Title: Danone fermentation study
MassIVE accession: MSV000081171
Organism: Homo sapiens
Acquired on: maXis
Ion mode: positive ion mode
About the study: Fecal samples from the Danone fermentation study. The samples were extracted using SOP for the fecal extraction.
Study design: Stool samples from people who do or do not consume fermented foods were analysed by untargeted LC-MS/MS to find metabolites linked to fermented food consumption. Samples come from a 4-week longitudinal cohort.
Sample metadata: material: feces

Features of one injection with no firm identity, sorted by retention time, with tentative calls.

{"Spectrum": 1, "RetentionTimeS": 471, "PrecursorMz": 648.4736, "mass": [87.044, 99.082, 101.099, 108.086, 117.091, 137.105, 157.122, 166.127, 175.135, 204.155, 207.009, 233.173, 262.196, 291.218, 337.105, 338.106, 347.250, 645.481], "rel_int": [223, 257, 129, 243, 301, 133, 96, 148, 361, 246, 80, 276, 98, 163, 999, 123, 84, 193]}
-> Small ions: 87.044 C4H7O2+.

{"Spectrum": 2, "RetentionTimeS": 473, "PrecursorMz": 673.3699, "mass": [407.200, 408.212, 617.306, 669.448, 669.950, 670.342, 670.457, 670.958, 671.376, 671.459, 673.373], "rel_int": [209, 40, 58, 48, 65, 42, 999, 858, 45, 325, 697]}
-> Ion formula probably C39H54NaO8+. Another ion of the same compound would help confirm this. Much of the strong signal is not assigned to this ion.

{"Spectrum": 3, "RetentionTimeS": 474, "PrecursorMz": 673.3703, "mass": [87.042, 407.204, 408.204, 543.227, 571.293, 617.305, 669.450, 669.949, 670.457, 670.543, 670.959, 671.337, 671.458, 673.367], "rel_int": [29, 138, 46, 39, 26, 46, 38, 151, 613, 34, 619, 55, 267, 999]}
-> Ion formula probably C39H54NaO8+. Another ion of the same compound would help confirm this. Much of the strong signal is not assigned to this ion.

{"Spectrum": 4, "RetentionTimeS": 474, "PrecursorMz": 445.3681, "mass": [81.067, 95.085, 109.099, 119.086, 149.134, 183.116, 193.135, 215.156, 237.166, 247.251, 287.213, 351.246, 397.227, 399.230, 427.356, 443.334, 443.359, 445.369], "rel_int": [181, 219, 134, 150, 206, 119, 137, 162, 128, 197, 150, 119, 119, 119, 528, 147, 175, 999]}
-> The ion is C29H49O3+.

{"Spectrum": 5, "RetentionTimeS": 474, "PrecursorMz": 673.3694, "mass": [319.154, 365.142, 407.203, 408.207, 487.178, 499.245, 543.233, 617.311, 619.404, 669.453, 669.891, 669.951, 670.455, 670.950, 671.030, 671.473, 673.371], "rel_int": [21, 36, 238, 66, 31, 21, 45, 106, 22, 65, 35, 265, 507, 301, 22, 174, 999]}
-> Ion formula probably C39H54NaO8+. Another ion of the same compound would help confirm this.

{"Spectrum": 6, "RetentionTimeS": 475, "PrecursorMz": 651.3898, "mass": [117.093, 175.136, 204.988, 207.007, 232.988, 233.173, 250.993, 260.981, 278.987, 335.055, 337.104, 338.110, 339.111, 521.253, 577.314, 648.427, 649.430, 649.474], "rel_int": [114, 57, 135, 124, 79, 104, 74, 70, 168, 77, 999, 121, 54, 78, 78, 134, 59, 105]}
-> Ion formula probably C39H55O8+. This scan alone may not settle the call.

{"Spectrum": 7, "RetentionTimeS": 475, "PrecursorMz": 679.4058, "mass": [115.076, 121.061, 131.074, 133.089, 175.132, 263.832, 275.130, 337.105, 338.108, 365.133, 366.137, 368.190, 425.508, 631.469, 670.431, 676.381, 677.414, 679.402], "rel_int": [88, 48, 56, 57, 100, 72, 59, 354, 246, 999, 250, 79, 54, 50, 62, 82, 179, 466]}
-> Ion formula probably C37H59O11+. This scan alone may not settle the call.

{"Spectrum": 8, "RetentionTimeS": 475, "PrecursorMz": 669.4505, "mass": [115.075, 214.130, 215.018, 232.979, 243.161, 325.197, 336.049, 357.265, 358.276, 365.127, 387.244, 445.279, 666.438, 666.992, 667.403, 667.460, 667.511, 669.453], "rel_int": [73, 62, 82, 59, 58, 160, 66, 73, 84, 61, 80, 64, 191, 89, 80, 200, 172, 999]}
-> Small ions: 115.075 C6H11O2+.

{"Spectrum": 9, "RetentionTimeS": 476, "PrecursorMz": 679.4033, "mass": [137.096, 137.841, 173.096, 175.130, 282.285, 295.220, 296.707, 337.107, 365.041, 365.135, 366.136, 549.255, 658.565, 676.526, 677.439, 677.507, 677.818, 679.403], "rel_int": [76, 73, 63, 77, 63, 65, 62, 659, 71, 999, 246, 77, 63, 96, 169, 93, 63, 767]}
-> Ion formula probably C37H59O11+. This scan alone may not settle the call.

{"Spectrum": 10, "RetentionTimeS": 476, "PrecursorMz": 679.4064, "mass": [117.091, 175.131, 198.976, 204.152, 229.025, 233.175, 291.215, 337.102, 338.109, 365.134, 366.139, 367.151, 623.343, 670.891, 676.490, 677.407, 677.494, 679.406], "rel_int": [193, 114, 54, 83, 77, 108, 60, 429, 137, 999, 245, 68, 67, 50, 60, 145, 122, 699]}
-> Ion formula probably C37H59O11+. This scan alone may not settle the call.

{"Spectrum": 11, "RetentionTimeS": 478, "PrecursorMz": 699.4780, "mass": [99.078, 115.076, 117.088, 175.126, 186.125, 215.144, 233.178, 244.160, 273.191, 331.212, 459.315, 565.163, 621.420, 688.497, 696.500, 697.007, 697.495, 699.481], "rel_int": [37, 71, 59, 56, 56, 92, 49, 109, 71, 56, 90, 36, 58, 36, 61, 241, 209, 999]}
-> Ion formula probably C40H68NaO8+. Another ion of the same compound would help confirm this.

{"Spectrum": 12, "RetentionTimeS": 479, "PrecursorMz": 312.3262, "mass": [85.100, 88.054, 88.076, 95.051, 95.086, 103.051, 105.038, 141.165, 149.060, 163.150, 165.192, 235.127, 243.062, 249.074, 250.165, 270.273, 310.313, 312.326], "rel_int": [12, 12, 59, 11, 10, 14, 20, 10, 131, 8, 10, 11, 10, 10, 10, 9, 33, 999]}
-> The ion is C20H42NO+. This scan alone may not settle the call.

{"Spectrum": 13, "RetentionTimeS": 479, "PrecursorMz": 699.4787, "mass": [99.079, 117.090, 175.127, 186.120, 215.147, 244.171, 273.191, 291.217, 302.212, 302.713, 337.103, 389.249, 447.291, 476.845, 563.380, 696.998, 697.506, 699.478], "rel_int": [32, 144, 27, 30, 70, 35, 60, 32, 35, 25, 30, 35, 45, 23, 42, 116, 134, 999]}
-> Ion formula probably C40H68NaO8+. Another ion of the same compound would help confirm this.

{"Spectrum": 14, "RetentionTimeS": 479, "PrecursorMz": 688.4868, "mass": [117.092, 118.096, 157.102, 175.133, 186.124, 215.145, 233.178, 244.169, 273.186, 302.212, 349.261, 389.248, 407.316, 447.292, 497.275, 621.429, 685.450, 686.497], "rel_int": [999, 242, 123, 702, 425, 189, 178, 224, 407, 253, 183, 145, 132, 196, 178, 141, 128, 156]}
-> Small ions: 117.092 C6H13O2+.

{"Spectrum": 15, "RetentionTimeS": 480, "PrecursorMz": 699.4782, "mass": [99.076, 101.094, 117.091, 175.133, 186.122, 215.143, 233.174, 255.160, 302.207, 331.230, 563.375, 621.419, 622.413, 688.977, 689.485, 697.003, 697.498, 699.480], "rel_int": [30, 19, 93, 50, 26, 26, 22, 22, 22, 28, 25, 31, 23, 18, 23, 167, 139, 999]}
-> Ion formula probably C40H68NaO8+. Another ion of the same compound would help confirm this.
